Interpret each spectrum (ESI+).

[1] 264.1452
strong (>30%): 70.0659 [C4H8N+] 110.0716 129.1025 136.0761 [C8H10NO+] 142.0866 [C7H12NO2+] 210.1135 [C11H16NO3+ (3 H2O lost)] 246.1337 [C11H20NO5+ (H2O lost)]
medium (5-30%): 83.0603 84.0813 [C5H10N+] 100.0766 [C5H10NO+] 101.0602 [C5H9O2+] 112.0783 130.0864 [C6H12NO2+] 154.0875 [C8H12NO2+] 192.1019 [C11H14NO2+ (H8O4 lost)] 228.1236 [C11H18NO4+ (2 H2O lost)] 245.1133 247.1363
Call: Ion formula probably C11H22NO6+. Estimated probability 0.69. It comes off at 0.4 min.

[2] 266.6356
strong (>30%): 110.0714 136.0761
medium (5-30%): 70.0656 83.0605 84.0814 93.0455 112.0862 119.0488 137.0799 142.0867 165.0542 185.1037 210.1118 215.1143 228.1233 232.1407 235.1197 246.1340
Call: No annotation. It comes off at 0.4 min.

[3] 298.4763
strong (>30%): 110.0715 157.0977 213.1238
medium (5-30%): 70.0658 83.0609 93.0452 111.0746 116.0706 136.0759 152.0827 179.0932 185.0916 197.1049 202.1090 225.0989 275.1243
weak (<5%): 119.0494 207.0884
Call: Small ions: 93.0452 C5H5N2+, 83.0609 C4H7N2+, 70.0658 C4H8N+. Possible markers: 70.0658 (proline immonium). It comes off at 0.4 min.

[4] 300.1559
strong (>30%): 70.0658 [C4H8N+] 110.0716 [C5H8N3+] 157.0973 [C7H13N2O2+] 213.1234 [C10H17N2O3+ (C3H5NO2 lost)]
medium (5-30%): 83.0605 [C4H7N2+] 93.0456 [C5H5N2+] 111.0753 116.0712 [C5H10NO2+] 119.0504 [C8H7O+] 136.0765 [C8H10NO+] 152.0833 158.0995 179.0944 185.0923 [C8H13N2O3+] 197.1046 202.1095 214.1267 275.1248
Call: Tentatively Ser-Pro-Pro, NC(CO)C(=O)N1CCCC1C(=O)N1CCCC1C(=O)O or a related isomer (C13H21N3O5, [M+H]+). Estimated probability 0.64. It comes off at 0.4 min.
Candidates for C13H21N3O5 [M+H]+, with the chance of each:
- Ser-Pro-Pro, NC(CO)C(=O)N1CCCC1C(=O)N1CCCC1C(=O)O: 0.64
- not listed: 0.36

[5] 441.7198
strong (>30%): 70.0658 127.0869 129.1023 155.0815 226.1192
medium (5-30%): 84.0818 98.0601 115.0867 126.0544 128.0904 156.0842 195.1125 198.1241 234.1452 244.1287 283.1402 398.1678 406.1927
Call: Small ions: 127.0869 C6H11N2O+, 115.0867 C5H11N2O+, 70.0658 C4H8N+. Possible markers: 70.0658 (proline immonium). It comes off at 0.5 min.

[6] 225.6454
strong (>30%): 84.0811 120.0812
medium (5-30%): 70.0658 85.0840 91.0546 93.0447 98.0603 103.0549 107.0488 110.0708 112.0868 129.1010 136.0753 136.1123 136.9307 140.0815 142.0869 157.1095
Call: Unassigned. It comes off at 0.5 min.

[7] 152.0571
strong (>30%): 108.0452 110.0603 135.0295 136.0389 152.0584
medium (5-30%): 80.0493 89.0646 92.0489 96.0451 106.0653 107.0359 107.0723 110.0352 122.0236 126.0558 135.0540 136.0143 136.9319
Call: The ion is C5H6N5O+. This scan alone may not settle the call. Much of the strong signal is not assigned to this ion. It comes off at 0.5 min.

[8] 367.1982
strong (>30%): 127.0871 [C6H11N2O+] 155.0812 [C7H11N2O2+] 213.1240 [C10H17N2O3+]
medium (5-30%): 70.0658 [C4H8N+] 110.0715 [C5H8N3+] 116.0701 [C5H10NO2+] 126.0546 [C6H8NO2+] 136.0616 [C4H10NO4+] 167.1166 173.0923 [C7H13N2O3+] 195.1132 [C10H15N2O2+] 214.1277 252.1343 [C12H18N3O3+] 270.1445 [C12H20N3O4+ (C5H7NO lost)] 367.1982 [C17H27N4O5+ precursor]
weak (<5%): 98.0611 [C5H8NO+] 128.0905 156.0841
Call: Tentatively NCC(=O)N1CCCC1C(=O)N1CCCC1C(=O)N1CCCC1C(=O)O or a related isomer (C17H26N4O5, [M+H]+). Estimated probability 0.63. It comes off at 0.6 min.
Candidates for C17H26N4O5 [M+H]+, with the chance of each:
- NCC(=O)N1CCCC1C(=O)N1CCCC1C(=O)N1CCCC1C(=O)O: 0.63
- not listed: 0.37

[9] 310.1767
strong (>30%): 213.1238 [C10H17N2O3+ (C5H7NO lost)]
medium (5-30%): 70.0661 [C4H8N+] 98.0602 [C5H8NO+] 110.0716 [C5H8N3+] 116.0708 [C5H10NO2+] 126.0553 [C6H8NO2+] 136.0768 [C8H10NO+] 214.1274 310.1775 [C15H24N3O4+ precursor]
weak (<5%): 167.1176 [C9H15N2O+]
Call: Likely Pro-Pro-Pro, O=C(O)C1CCCN1C(=O)C1CCCN1C(=O)C1CCCN1 or a close isomer (C15H23N3O4, [M+H]+). Estimated probability 0.75. It comes off at 0.6 min.
Candidates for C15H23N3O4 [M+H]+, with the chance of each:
- Pro-Pro-Pro, O=C(O)C1CCCN1C(=O)C1CCCN1C(=O)C1CCCN1: 0.75
- not listed: 0.25

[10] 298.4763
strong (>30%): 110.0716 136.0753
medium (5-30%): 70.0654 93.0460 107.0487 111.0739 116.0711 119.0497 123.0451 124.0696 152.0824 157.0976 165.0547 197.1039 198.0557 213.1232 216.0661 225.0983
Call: Small ions: 70.0654 C4H8N+. It comes off at 0.6 min.

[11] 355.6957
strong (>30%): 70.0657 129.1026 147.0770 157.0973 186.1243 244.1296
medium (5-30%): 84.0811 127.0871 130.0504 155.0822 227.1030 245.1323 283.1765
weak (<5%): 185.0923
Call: Small ions: 155.0822 C7H11N2O2+, 147.0770 C5H11N2O3+, 130.0504 C5H8NO3+, 129.1026 C6H13N2O+, 127.0871 C6H11N2O+, 84.0811 C5H10N+, 70.0657 C4H8N+. Possible markers: 70.0657 (proline immonium). It comes off at 0.6 min.

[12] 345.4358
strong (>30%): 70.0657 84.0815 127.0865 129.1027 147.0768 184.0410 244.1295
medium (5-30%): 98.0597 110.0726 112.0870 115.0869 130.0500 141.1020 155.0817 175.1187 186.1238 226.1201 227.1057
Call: Small ions: 130.0500 C5H8NO3+, 129.1027 C6H13N2O+, 115.0869 C5H11N2O+, 112.0870 C5H10N3+, 84.0815 C5H10N+, 70.0657 C4H8N+. Possible markers: 84.0815 (lysine or pipecolate immonium), 70.0657 (proline immonium). It comes off at 0.7 min.

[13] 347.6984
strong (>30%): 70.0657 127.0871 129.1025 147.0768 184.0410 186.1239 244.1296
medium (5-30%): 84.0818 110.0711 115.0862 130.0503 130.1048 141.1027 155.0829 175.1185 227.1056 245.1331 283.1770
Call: Small ions: 147.0768 C5H11N2O3+, 141.1027 C7H13N2O+, 130.0503 C5H8NO3+, 129.1025 C6H13N2O+, 127.0871 C6H11N2O+, 115.0862 C5H11N2O+, 110.0711 C5H8N3+, 70.0657 C4H8N+. Possible markers: 70.0657 (proline immonium). It comes off at 0.7 min.

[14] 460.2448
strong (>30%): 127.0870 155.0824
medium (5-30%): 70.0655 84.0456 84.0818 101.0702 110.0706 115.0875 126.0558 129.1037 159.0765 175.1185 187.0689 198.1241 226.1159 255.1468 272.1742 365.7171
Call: Small ions: 159.0765 C6H11N2O3+, 127.0870 C6H11N2O+, 126.0558 C6H8NO2+, 115.0875 C5H11N2O+, 70.0655 C4H8N+. Possible markers: 70.0655 (proline immonium). It comes off at 0.7 min.

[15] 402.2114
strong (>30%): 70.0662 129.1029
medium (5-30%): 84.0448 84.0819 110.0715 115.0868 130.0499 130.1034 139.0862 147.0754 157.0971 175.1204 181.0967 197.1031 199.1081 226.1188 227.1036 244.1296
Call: Small ions: 130.0499 C5H8NO3+, 129.1029 C6H13N2O+, 115.0868 C5H11N2O+, 110.0715 C5H8N3+, 84.0448 C4H6NO+. Possible markers: 84.0448 (glutamate or glutamine fragment). It comes off at 0.8 min.

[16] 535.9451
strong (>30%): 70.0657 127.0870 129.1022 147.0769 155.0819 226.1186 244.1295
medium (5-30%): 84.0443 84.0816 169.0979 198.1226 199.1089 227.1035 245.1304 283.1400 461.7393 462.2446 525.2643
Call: Small ions: 155.0819 C7H11N2O2+, 147.0769 C5H11N2O3+, 127.0870 C6H11N2O+, 84.0816 C5H10N+, 84.0443 C4H6NO+, 70.0657 C4H8N+. Possible markers: 70.0657 (proline immonium). It comes off at 0.8 min.

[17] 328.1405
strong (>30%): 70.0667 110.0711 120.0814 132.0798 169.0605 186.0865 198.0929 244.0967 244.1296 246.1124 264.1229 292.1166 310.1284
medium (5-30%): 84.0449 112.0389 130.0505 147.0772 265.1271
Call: Ion C15H22NO7+, likely [M+H]+ of C15H21NO7; structure open. It comes off at 0.8 min.

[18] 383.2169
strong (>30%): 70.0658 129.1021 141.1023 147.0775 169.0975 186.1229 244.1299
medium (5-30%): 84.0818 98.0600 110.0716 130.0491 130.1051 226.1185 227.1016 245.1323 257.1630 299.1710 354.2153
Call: Small ions: 169.0975 C8H13N2O2+, 70.0658 C4H8N+. Possible markers: 70.0658 (proline immonium). It comes off at 0.8 min.

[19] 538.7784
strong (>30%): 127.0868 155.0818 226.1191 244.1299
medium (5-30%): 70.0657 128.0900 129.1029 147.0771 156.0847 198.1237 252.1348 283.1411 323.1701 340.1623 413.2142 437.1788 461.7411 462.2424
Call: Small ions: 155.0818 C7H11N2O2+, 129.1029 C6H13N2O+, 127.0868 C6H11N2O+, 70.0657 C4H8N+. Possible markers: 70.0657 (proline immonium). It comes off at 0.8 min.

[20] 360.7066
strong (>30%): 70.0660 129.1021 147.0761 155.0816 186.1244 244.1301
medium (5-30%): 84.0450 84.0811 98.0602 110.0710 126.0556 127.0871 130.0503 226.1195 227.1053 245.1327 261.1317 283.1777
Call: Small ions: 147.0761 C5H11N2O3+, 130.0503 C5H8NO3+, 127.0871 C6H11N2O+, 126.0556 C6H8NO2+, 110.0710 C5H8N3+, 98.0602 C5H8NO+, 84.0811 C5H10N+, 84.0450 C4H6NO+, 70.0660 C4H8N+. Possible markers: 110.0710 (histidine immonium), 84.0811 (lysine or pipecolate immonium), 84.0450 (glutamate or glutamine fragment). It comes off at 0.8 min.

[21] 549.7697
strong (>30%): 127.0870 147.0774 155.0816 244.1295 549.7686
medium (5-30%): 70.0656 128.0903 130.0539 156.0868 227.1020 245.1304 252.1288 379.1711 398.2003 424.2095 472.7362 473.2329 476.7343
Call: Small ions: 127.0870 C6H11N2O+, 70.0656 C4H8N+. It comes off at 0.9 min.

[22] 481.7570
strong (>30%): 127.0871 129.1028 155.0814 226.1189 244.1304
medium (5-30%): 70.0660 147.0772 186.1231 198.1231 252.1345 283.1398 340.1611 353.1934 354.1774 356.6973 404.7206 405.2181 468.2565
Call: Small ions: 129.1028 C6H13N2O+, 127.0871 C6H11N2O+, 70.0660 C4H8N+. Possible markers: 70.0660 (proline immonium). It comes off at 0.9 min.

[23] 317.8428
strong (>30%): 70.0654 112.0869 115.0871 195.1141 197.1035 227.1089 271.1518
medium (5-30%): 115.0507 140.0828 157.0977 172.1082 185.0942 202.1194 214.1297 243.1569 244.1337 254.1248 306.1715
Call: Small ions: 115.0871 C5H11N2O+, 115.0507 C4H7N2O2+, 112.0869 C5H10N3+, 70.0654 C4H8N+. Possible markers: 70.0654 (proline immonium). It comes off at 0.9 min.

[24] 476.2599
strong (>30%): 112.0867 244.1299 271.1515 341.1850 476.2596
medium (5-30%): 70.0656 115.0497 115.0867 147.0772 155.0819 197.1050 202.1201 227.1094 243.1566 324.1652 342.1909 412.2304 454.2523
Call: Small ions: 155.0819 C7H11N2O2+, 115.0867 C5H11N2O+, 115.0497 C4H7N2O2+, 112.0867 C5H10N3+, 70.0656 C4H8N+. Possible markers: 70.0656 (proline immonium). It comes off at 0.9 min.

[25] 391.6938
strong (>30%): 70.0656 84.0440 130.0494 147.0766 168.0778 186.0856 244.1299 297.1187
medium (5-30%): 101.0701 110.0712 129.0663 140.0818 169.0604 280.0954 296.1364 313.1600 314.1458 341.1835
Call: Small ions: 169.0604 C7H9N2O3+, 147.0766 C5H11N2O3+, 140.0818 C6H10N3O+, 130.0494 C5H8NO3+, 129.0663 C5H9N2O2+, 110.0712 C5H8N3+, 84.0440 C4H6NO+, 70.0656 C4H8N+. Possible markers: 110.0712 (histidine immonium), 84.0440 (glutamate or glutamine fragment), 70.0656 (proline immonium). It comes off at 1.0 min.

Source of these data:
Organism or sample type: Homo sapiens
MS platform: maXis
Preparation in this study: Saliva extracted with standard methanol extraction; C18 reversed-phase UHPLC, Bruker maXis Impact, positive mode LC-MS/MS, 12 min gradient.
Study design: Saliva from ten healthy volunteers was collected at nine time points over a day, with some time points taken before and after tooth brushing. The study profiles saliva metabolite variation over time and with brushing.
Sample: material: saliva; time: time point 9; treatment: after tooth brushing; extract: methanol
Dataset: SEED - Saliva Metabolomics
